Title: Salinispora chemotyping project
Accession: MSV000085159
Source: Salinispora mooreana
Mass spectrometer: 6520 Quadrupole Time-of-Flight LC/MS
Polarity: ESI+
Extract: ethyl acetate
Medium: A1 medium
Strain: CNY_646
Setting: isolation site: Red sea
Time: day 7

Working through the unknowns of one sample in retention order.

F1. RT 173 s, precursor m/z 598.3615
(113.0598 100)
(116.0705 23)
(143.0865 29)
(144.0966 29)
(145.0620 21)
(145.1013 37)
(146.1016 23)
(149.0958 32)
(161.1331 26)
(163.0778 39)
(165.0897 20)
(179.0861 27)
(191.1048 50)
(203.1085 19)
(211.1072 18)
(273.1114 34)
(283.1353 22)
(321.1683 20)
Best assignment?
Small ions: 161.1331 C12H17+, 145.1013 C11H13+, 116.0705 C5H10NO2+.

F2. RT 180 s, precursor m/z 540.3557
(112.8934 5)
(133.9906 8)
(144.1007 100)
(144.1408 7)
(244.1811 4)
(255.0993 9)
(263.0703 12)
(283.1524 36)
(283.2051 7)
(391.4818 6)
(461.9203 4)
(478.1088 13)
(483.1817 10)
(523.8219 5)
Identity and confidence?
Formula candidates: C29H50NO8+ (score 0.24, explains 56%).

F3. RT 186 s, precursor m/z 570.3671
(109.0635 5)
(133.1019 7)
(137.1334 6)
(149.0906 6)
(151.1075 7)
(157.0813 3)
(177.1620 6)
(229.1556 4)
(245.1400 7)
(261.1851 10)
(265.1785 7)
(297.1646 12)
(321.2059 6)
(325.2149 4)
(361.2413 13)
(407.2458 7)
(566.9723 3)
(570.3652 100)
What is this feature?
Small ions: 149.0906 C5H13N2O3+, 137.1334 C10H17+, 133.1019 C10H13+.

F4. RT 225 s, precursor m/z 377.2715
(105.0702 76) "C8H9+"
(107.0856 59) "C8H11+"
(109.1019 19) "C8H13+"
(117.0686 21) "C9H9+"
(119.0865 100) "C9H11+"
(121.0634 19) "C8H9O+"
(121.1017 39) "C9H13+"
(131.0869 15)
(133.1017 55) "C10H13+"
(135.0810 13) "C9H11O+"
(135.1172 17) "C10H15+"
(145.1021 34) "C11H13+"
(146.1103 16)
(147.1163 36) "C11H15+"
(159.1167 13) "C12H15+"
(160.1240 16) "C12H16+•"
(184.1301 12)
(190.1668 19)
Annotation?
Ion C23H37O4+, likely [M+H]+ of C23H36O4; structure open. (p = 0.79)

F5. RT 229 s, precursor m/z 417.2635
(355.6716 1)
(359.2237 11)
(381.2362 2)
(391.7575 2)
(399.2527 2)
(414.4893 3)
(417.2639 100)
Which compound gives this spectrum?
Neutral losses: H2O to 399.2527. Formula candidates: C25H37O5+ (score 0.90, explains 44%). Top candidate: [M+H]+ of C25H36O5. Assuming C25H37O5+: main product ions: 399.2527 C25H35O4+, 359.2237 C22H31O4+.
